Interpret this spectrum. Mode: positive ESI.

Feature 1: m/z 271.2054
> 60 %: m/z 271.206 [precursor]
25–60 %: m/z 256.141
5–25 %: m/z 95.086 [C7H11+] 109.065 [C7H9O+] 109.101 [C8H13+] 133.102 159.081 [C11H11O+] 161.096 [C11H13O+] 173.097 [C12H13O+] 174.100 175.112 [C12H15O+] 187.112 [C13H15O+] 189.125 201.129 [C14H17O+] 215.107 215.143 [C15H19O+] 228.147 229.159 [C16H21O+]
What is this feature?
Ion formula probably C19H27O+. Confidence 0.79. Retention time: 11.0 min.

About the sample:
Source given for the study: environmental samples
Acquired on: Q Exactive
Preparation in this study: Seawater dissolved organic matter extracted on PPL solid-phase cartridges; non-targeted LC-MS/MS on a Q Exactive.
Extract: PPL solid-phase extraction
Setting: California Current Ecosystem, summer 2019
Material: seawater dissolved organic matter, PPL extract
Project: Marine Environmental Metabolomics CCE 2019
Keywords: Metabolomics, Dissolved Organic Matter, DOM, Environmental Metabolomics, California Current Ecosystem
